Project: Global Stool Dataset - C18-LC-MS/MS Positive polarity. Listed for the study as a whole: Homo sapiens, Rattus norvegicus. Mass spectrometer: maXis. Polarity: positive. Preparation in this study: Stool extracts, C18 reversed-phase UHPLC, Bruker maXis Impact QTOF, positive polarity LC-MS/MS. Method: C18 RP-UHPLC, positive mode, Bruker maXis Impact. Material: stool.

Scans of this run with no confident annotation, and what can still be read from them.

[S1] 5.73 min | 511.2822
m/z 511.2823, Int. 1000 "precursor" | m/z 376.2496, Int. 66 | m/z 343.1696, Int. 100 "C16H27N2O4S+" | m/z 332.1961, Int. 57 | m/z 331.1902, Int. 177 | m/z 309.1727, Int. 87 "C14H29O5S+" | m/z 308.1678, Int. 96 "C17H26NO2S+" | m/z 274.1089, Int. 98 | m/z 243.1441, Int. 55 | m/z 204.1206, Int. 70 "C9H18NO4+" | m/z 201.1670, Int. 69 "C12H25S+" | m/z 187.1481, Int. 96 "C14H19+" | m/z 183.0984, Int. 72 "C5H15N2O5+" | m/z 180.1024, Int. 69 | m/z 173.0963, Int. 73 "C12H13O+" | m/z 166.0867, Int. 93 "C9H12NO2+" | m/z 162.1142, Int. 56 | m/z 159.1198, Int. 68 "C9H19S+" | m/z 148.0972, Int. 80 "C6H14NO3+" | m/z 147.1158, Int. 89 "C11H15+" | m/z 145.1031, Int. 184 | m/z 144.1010, Int. 458 "C7H14NO2+" | m/z 133.1022, Int. 71 | m/z 131.0835, Int. 144 "C10H11+" | m/z 130.0866, Int. 146 "C6H12NO2+" | m/z 129.0670, Int. 57 "C5H9N2O2+" | m/z 119.0870, Int. 60 "C6H15S+" | m/z 107.0857, Int. 67 "C8H11+"
Interpretation: Ion C26H43N2O6S+, likely [M+H]+ of C26H42N2O6S; structure open. This scan alone may not settle the call. Estimated probability 0.71.
Chance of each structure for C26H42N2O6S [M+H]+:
  0.25 Leukotriene d4 methyl ester, CCCCCC=CCC=CC=CC=CC(SCC(N)C(=O)NCC(=O)O)C(O)CCCC(=O)OC
  0.75 something else

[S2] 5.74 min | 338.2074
m/z 338.2084, Int. 577 "precursor" | m/z 336.2520, Int. 142 | m/z 292.2048, Int. 140 | m/z 260.1479, Int. 131 | m/z 250.1469, Int. 110 | m/z 250.0463, Int. 116 | m/z 247.1348, Int. 111 | m/z 239.1201, Int. 113 | m/z 212.0705, Int. 306 | m/z 208.1136, Int. 113 | m/z 207.1125, Int. 1000 "C11H15N2O2+" | m/z 188.0739, Int. 111 | m/z 180.1213, Int. 132 | m/z 180.1034, Int. 148 | m/z 179.1182, Int. 617 "C10H15N2O+" | m/z 178.0711, Int. 184 | m/z 167.1180, Int. 223 "C9H15N2O+" | m/z 152.0922, Int. 108 "C5H14NO4+" | m/z 151.1212, Int. 325 "C9H15N2+" | m/z 151.0902, Int. 153 | m/z 150.0762, Int. 211 "C5H12NO4+" | m/z 149.1298, Int. 110 | m/z 143.0779, Int. 110 | m/z 137.0705, Int. 292 "C7H9N2O+" | m/z 137.0302, Int. 110 | m/z 133.0986, Int. 157 | m/z 130.0636, Int. 111 "C9H8N+" | m/z 124.0771, Int. 116
Interpretation: Ion formula probably C17H28N3O4+. Estimated probability 0.52.

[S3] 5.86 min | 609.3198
m/z 484.2367, Int. 50 | m/z 482.2335, Int. 25 | m/z 466.1988, Int. 35 | m/z 465.2206, Int. 26 | m/z 453.1768, Int. 22 | m/z 358.1779, Int. 59 | m/z 349.1698, Int. 27 | m/z 343.1591, Int. 55 "C14H23N4O6+" | m/z 304.1684, Int. 104 | m/z 303.1663, Int. 655 | m/z 301.1508, Int. 31 | m/z 289.1496, Int. 24 | m/z 287.1306, Int. 29 | m/z 257.1421, Int. 23 | m/z 247.1621, Int. 21 | m/z 229.0907, Int. 22 | m/z 183.0879, Int. 25 | m/z 182.0776, Int. 64 "C4H12N3O5+" | m/z 181.1033, Int. 138 | m/z 180.0990, Int. 1000 | m/z 166.0831, Int. 42 | m/z 164.0703, Int. 26 | m/z 159.0919, Int. 26 | m/z 138.0868, Int. 54 "C3H12N3O3+" | m/z 124.0726, Int. 76 | m/z 121.0619, Int. 27 | m/z 120.0795, Int. 26 | m/z 84.1123, Int. 23
Interpretation: Ion C33H45N4O7+, likely [M+H]+ of C33H44N4O7; structure open. Estimated probability 0.83.
Chance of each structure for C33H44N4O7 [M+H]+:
  0.30 CCC1=C(C)C(Cc2[nH]c(Cc3[nH]c(CC4NC(=O)C(C)=C4CCO)c(C)c3CCC(=O)O)c(CCC(=O)O)c2C)NC1=O
  0.04 CC=C1C(=O)NC(Cc2[nH]c(Cc3[nH]c(=CC4NC(=O)C(C)C4CC)c(=CO)c3CCC(=O)O)c(CCC(=O)O)c2C)C1C
  0.04 CCC1C(=O)NC(Cc2[nH]c(Cc3[nH]c(C=C4NC(=O)C(C)C4CC)c(C)c3CCC(=O)O)c(CCC(=O)O)c2C)C1=CO
  0.62 something else

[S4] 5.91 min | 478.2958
m/z 478.2953, Int. 291 "precursor" | m/z 400.3523, Int. 36 | m/z 399.3456, Int. 115 | m/z 398.4088, Int. 25 | m/z 398.3400, Int. 298 "C27H44NO+ (loss of SO3)" | m/z 383.3493, Int. 21 | m/z 382.3390, Int. 93 | m/z 381.3323, Int. 324 | m/z 380.3293, Int. 1000 "C27H42N+ (loss of H2O4S)" | m/z 343.1623, Int. 45 | m/z 301.1498, Int. 25 | m/z 184.0719, Int. 26 | m/z 180.0984, Int. 24 | m/z 166.0847, Int. 54 "C9H12NO2+" | m/z 98.0984, Int. 26
Interpretation: Ion formula probably C27H44NO4S+. Estimated probability 0.63.

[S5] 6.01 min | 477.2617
m/z 398.3426, Int. 268 | m/z 382.4096, Int. 140 | m/z 382.3526, Int. 576 | m/z 381.3390, Int. 257 | m/z 380.3320, Int. 844 | m/z 346.2219, Int. 155 | m/z 345.2192, Int. 1000 "C20H29N2O3+" | m/z 343.1660, Int. 423 | m/z 328.1935, Int. 206 | m/z 311.1919, Int. 133 | m/z 310.1830, Int. 327 "C13H28NO7+" | m/z 286.2003, Int. 160 "C15H28NO4+" | m/z 285.1995, Int. 306 | m/z 284.1976, Int. 324 "C19H26NO+" | m/z 282.1879, Int. 355 "C12H28NO6+" | m/z 268.1717, Int. 181 "C11H26NO6+" | m/z 233.0714, Int. 145 "C15H9N2O+" | m/z 219.0739, Int. 128 "C11H11N2O3+" | m/z 207.0833, Int. 155 "C8H15O6+" | m/z 206.0695, Int. 166 | m/z 177.0885, Int. 141 "C11H13O2+" | m/z 167.0912, Int. 159 "C6H15O5+" | m/z 166.0869, Int. 160 "C9H12NO2+" | m/z 158.0606, Int. 216 "C10H8NO+" | m/z 147.0593, Int. 255 | m/z 146.0592, Int. 199 "C9H8NO+" | m/z 125.0808, Int. 160 | m/z 124.0770, Int. 219 "C7H10NO+"
Interpretation: Ion C25H37N2O7+, likely [M+H]+ of C25H36N2O7; structure open. This scan alone may not settle the call. Estimated probability 0.76.

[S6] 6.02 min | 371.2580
m/z 371.2584, Int. 230 "precursor" | m/z 356.2685, Int. 189 | m/z 355.2625, Int. 1000 | m/z 353.2472, Int. 211 "C24H33O2+ (loss of H2O)" | m/z 343.1581, Int. 169 | m/z 261.1796, Int. 164 | m/z 259.1677, Int. 174 "C17H23O2+" | m/z 245.1579, Int. 239 | m/z 241.1919, Int. 147 "C18H25+" | m/z 227.1786, Int. 168 "C17H23+" | m/z 213.1653, Int. 481 "C16H21+" | m/z 199.1473, Int. 258 "C15H19+" | m/z 198.1365, Int. 144 | m/z 180.1021, Int. 171 | m/z 173.1343, Int. 147 | m/z 171.1165, Int. 203 "C13H15+" | m/z 166.0853, Int. 412 | m/z 161.1346, Int. 207 | m/z 159.1165, Int. 325 "C12H15+" | m/z 157.0993, Int. 272 "C12H13+" | m/z 147.1158, Int. 233 "C11H15+" | m/z 145.1009, Int. 293 "C11H13+" | m/z 143.0869, Int. 196 | m/z 133.1001, Int. 266 "C10H13+" | m/z 131.0844, Int. 188 "C10H11+" | m/z 121.0987, Int. 154 | m/z 107.0857, Int. 236 "C8H11+" | m/z 105.0691, Int. 275 "C8H9+"
Interpretation: Composition C24H35O3+; not identified further. Estimated probability 1.00.

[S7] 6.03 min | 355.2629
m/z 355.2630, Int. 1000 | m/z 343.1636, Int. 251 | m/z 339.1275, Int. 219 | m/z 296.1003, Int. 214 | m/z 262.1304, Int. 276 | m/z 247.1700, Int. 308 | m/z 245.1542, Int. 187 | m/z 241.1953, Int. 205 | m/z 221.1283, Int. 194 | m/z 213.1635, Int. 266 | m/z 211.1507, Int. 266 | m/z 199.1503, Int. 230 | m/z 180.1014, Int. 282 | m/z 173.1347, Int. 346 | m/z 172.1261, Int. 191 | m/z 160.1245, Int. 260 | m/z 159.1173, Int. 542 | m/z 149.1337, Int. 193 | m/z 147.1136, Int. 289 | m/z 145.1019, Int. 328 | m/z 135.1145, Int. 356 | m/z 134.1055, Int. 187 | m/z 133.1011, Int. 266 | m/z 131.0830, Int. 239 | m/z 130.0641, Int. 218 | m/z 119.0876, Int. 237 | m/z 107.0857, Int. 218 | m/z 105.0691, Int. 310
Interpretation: Composition C24H35O2+; not identified further. May be an in-source fragment. Some main peaks are unassigned, so the spectrum may be mixed.

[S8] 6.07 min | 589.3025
m/z 589.3013, Int. 246 "precursor" | m/z 587.2830, Int. 36 | m/z 468.2419, Int. 43 | m/z 467.2380, Int. 170 | m/z 466.2312, Int. 470 | m/z 465.2238, Int. 716 "C28H33O6+" | m/z 464.2180, Int. 1000 | m/z 463.2074, Int. 77 "C28H31O6+" | m/z 462.2021, Int. 105 | m/z 447.2148, Int. 85 "C28H31O5+" | m/z 422.2375, Int. 66 | m/z 421.2357, Int. 208 | m/z 407.2160, Int. 52 | m/z 406.2119, Int. 213 | m/z 405.2042, Int. 101 | m/z 404.1961, Int. 49 "C24H26N3O3+" | m/z 393.1997, Int. 41 | m/z 392.1964, Int. 124 | m/z 390.1814, Int. 36 | m/z 349.2097, Int. 77 | m/z 348.2064, Int. 236 "C22H26N3O+" | m/z 347.1931, Int. 37 | m/z 346.1911, Int. 177 "C22H24N3O+" | m/z 344.1703, Int. 45 | m/z 343.1648, Int. 203 | m/z 333.1838, Int. 76 "C23H25O2+" | m/z 301.1536, Int. 58 "C17H21N2O3+" | m/z 299.1383, Int. 74
Interpretation: Ion C33H41N4O6+, likely [M+H]+ of C33H40N4O6; structure open. Estimated probability 0.86.
Chance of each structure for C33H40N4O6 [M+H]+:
  0.13 CC=C1C(=CC2=NC(=Cc3[nH]c(CC4NC(=O)C(CC)=C4C)c(C)c3CCC(=O)O)C(CCC(=O)O)=C2C)NC(=O)C1C (in silico)
  0.87 something else
